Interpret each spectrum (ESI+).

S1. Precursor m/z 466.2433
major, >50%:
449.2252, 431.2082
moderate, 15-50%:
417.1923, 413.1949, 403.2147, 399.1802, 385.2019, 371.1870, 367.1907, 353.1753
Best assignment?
C24H36NO8+; most likely C24H32O8 as [M+NH4]+. No structure assigned. (p = 0.95). Retention 8.1 min.
Peak assignments: m/z 353.1753 C22H25O4+; m/z 367.1907 C23H27O4+; m/z 385.2019 C23H29O5+; m/z 399.1802 C23H27O6+; m/z 413.1949 C24H29O6+; m/z 417.1923 C23H29O7+

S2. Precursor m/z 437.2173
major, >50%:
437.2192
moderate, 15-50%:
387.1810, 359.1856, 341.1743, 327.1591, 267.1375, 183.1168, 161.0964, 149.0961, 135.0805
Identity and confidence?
Best ion formula, uncertain: C23H33O8+. (p = 0.75). Retention 8.1 min.
Peak assignments: m/z 135.0805 C9H11O+; m/z 149.0961 C10H13O+; m/z 161.0964 C11H13O+; m/z 183.1168 C14H15+; m/z 327.1591 C20H23O4+; m/z 341.1743 C21H25O4+; m/z 359.1856 C21H27O5+; m/z 387.1810 C22H27O6+; m/z 437.2192 C23H33O8+ precursor

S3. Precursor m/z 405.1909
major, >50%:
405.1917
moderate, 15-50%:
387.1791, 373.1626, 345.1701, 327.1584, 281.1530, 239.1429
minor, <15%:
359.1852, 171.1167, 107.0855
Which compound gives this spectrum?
C22H29O7+; most likely C22H28O7 as [M+H]+. No structure assigned. (p = 0.82). Retention 8.1 min.
Peak assignments: m/z 107.0855 C8H11+; m/z 171.1167 C13H15+; m/z 239.1429 C17H19O+; m/z 281.1530 C19H21O2+; m/z 327.1584 C20H23O4+; m/z 345.1701 C20H25O5+; m/z 359.1852 C21H27O5+; m/z 387.1791 C22H27O6+; m/z 405.1917 C22H29O7+ precursor

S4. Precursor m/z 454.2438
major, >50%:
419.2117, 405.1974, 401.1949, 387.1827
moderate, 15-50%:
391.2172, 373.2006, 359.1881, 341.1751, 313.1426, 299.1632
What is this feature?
Best ion formula, uncertain: C23H36NO8+. Retention 8.1 min.

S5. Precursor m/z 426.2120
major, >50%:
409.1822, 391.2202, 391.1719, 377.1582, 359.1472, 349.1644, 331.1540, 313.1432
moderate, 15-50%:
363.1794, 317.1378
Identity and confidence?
C21H32NO8+; most likely C21H28O8 as [M+NH4]+. No structure assigned. (p = 0.92). Retention 8.1 min.
Peak assignments: m/z 313.1432 C19H21O4+; m/z 317.1378 C18H21O5+; m/z 331.1540 C19H23O5+; m/z 349.1644 C19H25O6+; m/z 363.1794 C20H27O6+; m/z 377.1582 C20H25O7+

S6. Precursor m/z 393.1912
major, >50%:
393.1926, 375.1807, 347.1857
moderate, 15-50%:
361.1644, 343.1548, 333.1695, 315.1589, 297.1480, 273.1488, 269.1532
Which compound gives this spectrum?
C21H29O7+; most likely C21H28O7 as [M+H]+. No structure assigned. This scan alone may not settle the call. (p = 0.86). Retention 8.2 min.
Peak assignments: m/z 269.1532 C18H21O2+; m/z 273.1488 C17H21O3+; m/z 297.1480 C19H21O3+; m/z 315.1589 C19H23O4+; m/z 333.1695 C19H25O5+; m/z 343.1548 C20H23O5+; m/z 347.1857 C20H27O5+; m/z 361.1644 C20H25O6+; m/z 375.1807 C21H27O6+; m/z 393.1926 C21H29O7+ precursor

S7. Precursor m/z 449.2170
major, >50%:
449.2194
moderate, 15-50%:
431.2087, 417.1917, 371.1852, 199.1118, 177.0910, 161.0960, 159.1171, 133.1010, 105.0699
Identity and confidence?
Composition C24H33O8+; not identified further. (p = 0.97). Retention 8.2 min.
Peak assignments: m/z 105.0699 C8H9+; m/z 133.1010 C10H13+; m/z 159.1171 C12H15+; m/z 161.0960 C11H13O+; m/z 177.0910 C11H13O2+; m/z 199.1118 C14H15O+; m/z 371.1852 C22H27O5+; m/z 417.1917 C23H29O7+; m/z 449.2194 C24H33O8+ precursor

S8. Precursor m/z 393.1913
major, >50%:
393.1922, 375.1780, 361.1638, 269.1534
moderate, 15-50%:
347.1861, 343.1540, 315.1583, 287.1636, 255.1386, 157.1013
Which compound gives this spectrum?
C21H29O7+; most likely C21H28O7 as [M+H]+. No structure assigned. (p = 0.80). Retention 8.3 min.
Peak assignments: m/z 157.1013 C12H13+; m/z 255.1386 C17H19O2+; m/z 269.1534 C18H21O2+; m/z 287.1636 C18H23O3+; m/z 315.1583 C19H23O4+; m/z 343.1540 C20H23O5+; m/z 347.1861 C20H27O5+; m/z 361.1638 C20H25O6+; m/z 393.1922 C21H29O7+ precursor

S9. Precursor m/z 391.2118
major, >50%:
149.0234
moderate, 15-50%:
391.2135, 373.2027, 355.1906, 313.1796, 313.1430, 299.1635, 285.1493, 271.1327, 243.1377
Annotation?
C22H31O6+; most likely C22H30O6 as [M+H]+. No structure assigned. (p = 0.75). Retention 8.3 min.
Peak assignments: m/z 149.0234 C8H5O3+; m/z 243.1377 C16H19O2+; m/z 271.1327 C17H19O3+; m/z 285.1493 C18H21O3+; m/z 299.1635 C19H23O3+; m/z 313.1430 C19H21O4+; m/z 313.1796 C20H25O3+; m/z 355.1906 C22H27O4+; m/z 391.2135 C22H31O6+ precursor

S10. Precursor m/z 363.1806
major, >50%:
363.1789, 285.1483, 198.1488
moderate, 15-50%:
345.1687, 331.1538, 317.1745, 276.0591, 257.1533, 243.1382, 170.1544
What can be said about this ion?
C20H27O6+; most likely C20H26O6 as [M+H]+. No structure assigned. (p = 0.83). Retention 8.3 min.
Peak assignments: m/z 243.1382 C16H19O2+; m/z 257.1533 C17H21O2+; m/z 285.1483 C18H21O3+; m/z 317.1745 C19H25O4+; m/z 331.1538 C19H23O5+; m/z 345.1687 C20H25O5+; m/z 363.1789 C20H27O6+ precursor

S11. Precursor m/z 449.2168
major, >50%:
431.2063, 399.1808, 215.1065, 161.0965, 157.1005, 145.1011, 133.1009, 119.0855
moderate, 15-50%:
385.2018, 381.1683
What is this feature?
C24H33O8+; most likely C24H32O8 as [M+H]+. No structure assigned. (p = 0.83). Retention 8.4 min.
Peak assignments: m/z 119.0855 C9H11+; m/z 133.1009 C10H13+; m/z 145.1011 C11H13+; m/z 157.1005 C12H13+; m/z 161.0965 C11H13O+; m/z 215.1065 C14H15O2+; m/z 385.2018 C23H29O5+; m/z 399.1808 C23H27O6+; m/z 431.2063 C24H31O7+

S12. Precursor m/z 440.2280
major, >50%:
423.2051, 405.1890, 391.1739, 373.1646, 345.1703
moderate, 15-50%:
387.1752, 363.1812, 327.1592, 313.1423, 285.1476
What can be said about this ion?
C22H34NO8+; most likely C22H30O8 as [M+NH4]+. No structure assigned. (p = 0.95). Retention 8.4 min.
Peak assignments: m/z 313.1423 C19H21O4+; m/z 327.1592 C20H23O4+; m/z 345.1703 C20H25O5+; m/z 363.1812 C20H27O6+; m/z 373.1646 C21H25O6+; m/z 391.1739 C21H27O7+

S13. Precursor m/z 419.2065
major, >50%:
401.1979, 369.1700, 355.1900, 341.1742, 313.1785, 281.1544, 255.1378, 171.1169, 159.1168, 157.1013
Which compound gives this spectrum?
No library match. No formula scored well. Mass differences fit CH2O2 + H2O to 355.1900. Low-mass fragments fit 171.1169 C13H15+, 159.1168 C12H15+, 157.1013 C12H13+. Retention 8.4 min.

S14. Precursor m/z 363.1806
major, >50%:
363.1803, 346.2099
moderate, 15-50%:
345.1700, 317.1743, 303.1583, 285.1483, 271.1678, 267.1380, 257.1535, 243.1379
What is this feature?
C20H27O6+; most likely C20H26O6 as [M+H]+. No structure assigned. (p = 0.82). Retention 8.4 min.
Peak assignments: m/z 243.1379 C16H19O2+; m/z 257.1535 C17H21O2+; m/z 267.1380 C18H19O2+; m/z 285.1483 C18H21O3+; m/z 303.1583 C18H23O4+; m/z 317.1743 C19H25O4+; m/z 345.1700 C20H25O5+; m/z 363.1803 C20H27O6+ precursor

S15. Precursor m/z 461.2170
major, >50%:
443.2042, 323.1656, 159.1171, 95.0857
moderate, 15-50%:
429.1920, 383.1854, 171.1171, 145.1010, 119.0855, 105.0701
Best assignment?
C25H33O8+; most likely C25H32O8 as [M+H]+. No structure assigned. (p = 0.77). Retention 8.4 min.
Peak assignments: m/z 95.0857 C7H11+; m/z 105.0701 C8H9+; m/z 119.0855 C9H11+; m/z 145.1010 C11H13+; m/z 159.1171 C12H15+; m/z 171.1171 C13H15+; m/z 383.1854 C23H27O5+; m/z 429.1920 C24H29O7+

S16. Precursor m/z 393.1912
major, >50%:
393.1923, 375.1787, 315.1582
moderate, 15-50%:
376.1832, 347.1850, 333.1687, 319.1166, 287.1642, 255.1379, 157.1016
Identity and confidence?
C21H29O7+; most likely C21H28O7 as [M+H]+. No structure assigned. (p = 0.79). Retention 8.5 min.
Peak assignments: m/z 157.1016 C12H13+; m/z 255.1379 C17H19O2+; m/z 287.1642 C18H23O3+; m/z 315.1582 C19H23O4+; m/z 319.1166 C17H19O6+; m/z 333.1687 C19H25O5+; m/z 347.1850 C20H27O5+; m/z 393.1923 C21H29O7+ precursor

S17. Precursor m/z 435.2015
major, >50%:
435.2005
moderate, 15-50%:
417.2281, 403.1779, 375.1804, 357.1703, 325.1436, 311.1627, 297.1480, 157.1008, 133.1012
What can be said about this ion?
Best ion formula, uncertain: C23H31O8+. (p = 0.81). Retention 8.5 min.
Chance of each structure for C23H30O8 [M+H]+: COC(=O)C1CC(OC(C)=O)C(O)C2C1(C)CCC1C(=O)OC(c3ccoc3)CC12C 18%; none of these 82%
Peak assignments: m/z 133.1012 C10H13+; m/z 157.1008 C12H13+; m/z 297.1480 C19H21O3+; m/z 325.1436 C20H21O4+; m/z 357.1703 C21H25O5+; m/z 375.1804 C21H27O6+; m/z 435.2005 C23H31O8+ precursor

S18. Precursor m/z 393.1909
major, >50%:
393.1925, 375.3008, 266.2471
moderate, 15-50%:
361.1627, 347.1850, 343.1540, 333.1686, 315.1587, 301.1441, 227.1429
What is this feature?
Best ion formula, uncertain: C21H29O7+. (p = 0.52). Retention 8.6 min.
Peak assignments: m/z 227.1429 C16H19O+; m/z 301.1441 C18H21O4+; m/z 315.1587 C19H23O4+; m/z 333.1686 C19H25O5+; m/z 343.1540 C20H23O5+; m/z 347.1850 C20H27O5+; m/z 393.1925 C21H29O7+ precursor

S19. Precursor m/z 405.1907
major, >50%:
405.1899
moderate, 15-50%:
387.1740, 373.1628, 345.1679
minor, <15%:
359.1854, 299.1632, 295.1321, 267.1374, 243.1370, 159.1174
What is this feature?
C22H29O7+; most likely C22H28O7 as [M+H]+. No structure assigned. (p = 0.71). Retention 8.6 min.
Chance of each structure for C22H28O7 [M+H]+: COC1=CC(C)C2CC3OC(=O)C(O)C4C(C)=C(OC)C(=O)C(C2(C)C1=O)C34C 6%; COC(=O)C1CC(OC)C(=O)C2C1(C)CCC1C(=O)OC(c3ccoc3)CC12C 4%; none of these 90%
Peak assignments: m/z 159.1174 C12H15+; m/z 267.1374 C18H19O2+; m/z 295.1321 C19H19O3+; m/z 299.1632 C19H23O3+; m/z 359.1854 C21H27O5+; m/z 405.1899 C22H29O7+ precursor

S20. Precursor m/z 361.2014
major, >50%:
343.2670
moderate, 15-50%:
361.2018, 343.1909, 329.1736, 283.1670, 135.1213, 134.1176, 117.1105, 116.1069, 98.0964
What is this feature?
Composition C21H29O5+; not identified further. This scan alone may not settle the call. (p = 0.98). Retention 8.6 min.
Peak assignments: m/z 329.1736 C20H25O4+; m/z 343.1909 C21H27O4+; m/z 361.2018 C21H29O5+ precursor

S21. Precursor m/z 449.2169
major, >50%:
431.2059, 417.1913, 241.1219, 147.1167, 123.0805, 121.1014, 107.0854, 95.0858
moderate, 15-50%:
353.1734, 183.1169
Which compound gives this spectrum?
C24H33O8+; most likely C24H32O8 as [M+H]+. No structure assigned. (p = 0.83). Retention 8.7 min.
Peak assignments: m/z 95.0858 C7H11+; m/z 107.0854 C8H11+; m/z 121.1014 C9H13+; m/z 123.0805 C8H11O+; m/z 147.1167 C11H15+; m/z 183.1169 C14H15+; m/z 241.1219 C16H17O2+; m/z 417.1913 C23H29O7+; m/z 431.2059 C24H31O7+

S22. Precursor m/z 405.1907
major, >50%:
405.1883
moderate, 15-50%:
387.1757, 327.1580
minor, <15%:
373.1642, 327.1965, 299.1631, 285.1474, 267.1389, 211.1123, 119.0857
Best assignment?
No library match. No formula scored well. Mass differences fit CH4O to 373.1642. Low-mass fragments fit 119.0857 C9H11+. Retention 8.7 min.

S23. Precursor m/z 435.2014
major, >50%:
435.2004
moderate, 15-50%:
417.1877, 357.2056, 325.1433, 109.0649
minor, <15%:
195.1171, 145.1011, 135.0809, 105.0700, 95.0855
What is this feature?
Best ion formula, uncertain: C23H31O8+. (p = 0.78). Retention 8.7 min.
Peak assignments: m/z 95.0855 C7H11+; m/z 105.0700 C8H9+; m/z 109.0649 C7H9O+; m/z 135.0809 C9H11O+; m/z 145.1011 C11H13+; m/z 195.1171 C15H15+; m/z 325.1433 C20H21O4+; m/z 357.2056 C22H29O4+; m/z 435.2004 C23H31O8+ precursor

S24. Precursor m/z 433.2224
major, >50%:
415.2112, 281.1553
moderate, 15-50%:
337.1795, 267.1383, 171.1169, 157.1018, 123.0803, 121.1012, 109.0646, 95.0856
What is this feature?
C24H33O7+; most likely C24H32O7 as [M+H]+. No structure assigned. (p = 0.83). Retention 8.8 min.
Peak assignments: m/z 95.0856 C7H11+; m/z 109.0646 C7H9O+; m/z 121.1012 C9H13+; m/z 123.0803 C8H11O+; m/z 157.1018 C12H13+; m/z 171.1169 C13H15+; m/z 267.1383 C18H19O2+; m/z 337.1795 C22H25O3+; m/z 415.2112 C24H31O6+

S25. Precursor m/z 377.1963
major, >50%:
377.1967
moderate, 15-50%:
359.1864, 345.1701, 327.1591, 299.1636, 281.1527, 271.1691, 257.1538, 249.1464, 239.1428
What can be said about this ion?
C21H29O6+; most likely C21H28O6 as [M+H]+. No structure assigned. (p = 0.88). Retention 8.8 min.
Peak assignments: m/z 239.1428 C17H19O+; m/z 257.1538 C17H21O2+; m/z 271.1691 C18H23O2+; m/z 281.1527 C19H21O2+; m/z 299.1636 C19H23O3+; m/z 327.1591 C20H23O4+; m/z 345.1701 C20H25O5+; m/z 359.1864 C21H27O5+; m/z 377.1967 C21H29O6+ precursor

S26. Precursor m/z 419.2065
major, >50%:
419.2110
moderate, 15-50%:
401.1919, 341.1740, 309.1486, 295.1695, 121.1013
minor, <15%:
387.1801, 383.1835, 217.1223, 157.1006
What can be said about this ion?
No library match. No formula scored well. Mass differences fit CH4O to 387.1801. Low-mass fragments fit 121.1013 C9H13+. Retention 8.8 min.

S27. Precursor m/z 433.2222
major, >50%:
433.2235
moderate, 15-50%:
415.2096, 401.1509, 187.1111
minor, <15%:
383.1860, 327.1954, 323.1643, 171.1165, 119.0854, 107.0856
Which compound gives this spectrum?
C24H33O7+; most likely C24H32O7 as [M+H]+. No structure assigned. (p = 0.83). Retention 8.9 min.
Chance of each structure for C24H32O7 [M+H]+: Chrolactomycin, C=C1C(=O)C2(OC)C(=O)OC34CC(C)C(C(=O)O)=CC3CCCC(C)CC(C)C1OC24 8%; Eplerenone hydroxy acid, COC(=O)C1CC2=CC(=O)CCC2(C)C23OC2CC2(C)C(CCC2(O)CCC(=O)O)C13 8%; Atranone T, CC1=CCC2=C(C(C)C)C(O)C(=O)OC2(C)CCC(C)=C2OC(=O)C3C2C1OC3(C)O 4%; none of these 80%
Peak assignments: m/z 107.0856 C8H11+; m/z 119.0854 C9H11+; m/z 171.1165 C13H15+; m/z 187.1111 C13H15O+; m/z 323.1643 C21H23O3+; m/z 327.1954 C21H27O3+; m/z 383.1860 C23H27O5+; m/z 433.2235 C24H33O7+ precursor

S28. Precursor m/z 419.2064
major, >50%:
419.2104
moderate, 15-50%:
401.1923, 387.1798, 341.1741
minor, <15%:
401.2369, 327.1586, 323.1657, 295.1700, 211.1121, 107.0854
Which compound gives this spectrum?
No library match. No formula scored well. Mass differences fit CH4O to 387.1798. Low-mass fragments fit 107.0854 C8H11+. Retention 8.9 min.

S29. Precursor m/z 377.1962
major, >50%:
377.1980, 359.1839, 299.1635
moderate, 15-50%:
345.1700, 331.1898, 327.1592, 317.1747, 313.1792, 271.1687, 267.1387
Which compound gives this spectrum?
C21H29O6+; most likely C21H28O6 as [M+H]+. No structure assigned. This scan alone may not settle the call. (p = 0.85). Retention 9.0 min.
Peak assignments: m/z 267.1387 C18H19O2+; m/z 271.1687 C18H23O2+; m/z 299.1635 C19H23O3+; m/z 313.1792 C20H25O3+; m/z 317.1747 C19H25O4+; m/z 327.1592 C20H23O4+; m/z 331.1898 C20H27O4+; m/z 345.1700 C20H25O5+; m/z 377.1980 C21H29O6+ precursor

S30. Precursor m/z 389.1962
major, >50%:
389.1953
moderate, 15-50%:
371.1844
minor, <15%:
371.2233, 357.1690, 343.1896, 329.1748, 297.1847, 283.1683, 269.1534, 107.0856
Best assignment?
Likely Quassin, COC1=CC(C)C2CC3OC(=O)CC4C(C)=C(OC)C(=O)C(C2(C)C1=O)C34C (C22H28O6, [M+H]+). (p = 0.76). Retention 9.0 min.
Chance of each structure for C22H28O6 [M+H]+: Quassin, COC1=CC(C)C2CC3OC(=O)CC4C(C)=C(OC)C(=O)C(C2(C)C1=O)C34C 76%; COC1=CC(C)C2CC3OC(=O)C=C4C(C)C5OCOC5C(C43C)C2(C)C1=O 7%; none of these 17%
Peak assignments: m/z 107.0856 C8H11+; m/z 269.1534 C18H21O2+; m/z 283.1683 C19H23O2+; m/z 297.1847 C20H25O2+; m/z 329.1748 C20H25O4+; m/z 343.1896 C21H27O4+; m/z 357.1690 C21H25O5+; m/z 371.1844 C22H27O5+; m/z 389.1953 C22H29O6+ precursor

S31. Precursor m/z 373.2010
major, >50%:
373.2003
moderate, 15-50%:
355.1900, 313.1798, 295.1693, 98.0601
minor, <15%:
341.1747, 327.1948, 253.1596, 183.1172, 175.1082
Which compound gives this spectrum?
Composition C22H29O5+; not identified further. (p = 1.00). Retention 9.1 min.
Chance of each structure: Neoquassin, COC1=CC(C)C2CC3OC(O)CC4C(C)=C(OC)C(=O)C(C2(C)C1=O)C34C as [M+H-H2O]+ 26%; Nigakilactone F, COC1=CC(C)C2CC3OC(=O)CC4C(C)(O)C(OC)C(O)C(C2(C)C1=O)C34C as [M+H-2H2O]+ 4%; none of these 70%
Peak assignments: m/z 183.1172 C14H15+; m/z 253.1596 C18H21O+; m/z 295.1693 C20H23O2+; m/z 313.1798 C20H25O3+; m/z 327.1948 C21H27O3+; m/z 341.1747 C21H25O4+; m/z 355.1900 C22H27O4+; m/z 373.2003 C22H29O5+ precursor

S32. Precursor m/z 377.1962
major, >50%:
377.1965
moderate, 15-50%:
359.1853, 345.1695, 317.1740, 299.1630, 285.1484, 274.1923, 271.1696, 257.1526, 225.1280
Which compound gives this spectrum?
C21H29O6+; most likely C21H28O6 as [M+H]+. No structure assigned. This scan alone may not settle the call. (p = 0.77). Retention 9.2 min.
Chance of each structure for C21H28O6 [M+H]+: picrasin B, COC1=C(C)C2CC(=O)OC3CC4C(C)CC(O)C(=O)C4(C)C(C1=O)C32C 10%; 12alpha-Hydroxy-13,18-dehydroparain, C=C1C(O)C(O)C2C3(C)C(=O)C(OC)=CC(C)C3CC3OC(=O)CC1C32C 6%; COC1=CC(C)C2CC3OC(=O)CC4(O)C5(C)OC5CC(C2(C)C1=O)C34C 3%; none of these 81%
Peak assignments: m/z 225.1280 C16H17O+; m/z 271.1696 C18H23O2+; m/z 274.1923 C18H26O2+•; m/z 285.1484 C18H21O3+; m/z 317.1740 C19H25O4+; m/z 345.1695 C20H25O5+; m/z 359.1853 C21H27O5+; m/z 377.1965 C21H29O6+ precursor

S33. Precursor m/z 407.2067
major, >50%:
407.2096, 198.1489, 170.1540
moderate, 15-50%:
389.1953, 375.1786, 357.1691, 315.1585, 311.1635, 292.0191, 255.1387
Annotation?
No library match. No formula scored well. Mass differences fit H2O to 389.1953. Low-mass fragments fit 170.1540 C10H20NO+. Retention 9.2 min.

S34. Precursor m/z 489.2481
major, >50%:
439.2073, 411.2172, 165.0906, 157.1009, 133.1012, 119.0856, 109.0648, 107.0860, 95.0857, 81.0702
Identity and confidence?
Best ion formula, uncertain: C27H37O8+. (p = 0.73). Retention 9.3 min.
Peak assignments: m/z 81.0702 C6H9+; m/z 95.0857 C7H11+; m/z 107.0860 C8H11+; m/z 109.0648 C7H9O+; m/z 119.0856 C9H11+; m/z 133.1012 C10H13+; m/z 157.1009 C12H13+; m/z 165.0906 C10H13O2+; m/z 411.2172 C25H31O5+

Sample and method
Source given for the study: environmental samples
Instrument: Q Exactive
This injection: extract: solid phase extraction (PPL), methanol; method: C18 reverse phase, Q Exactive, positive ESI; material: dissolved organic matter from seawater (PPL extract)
Study: Lab ETNP 2017 and 2018
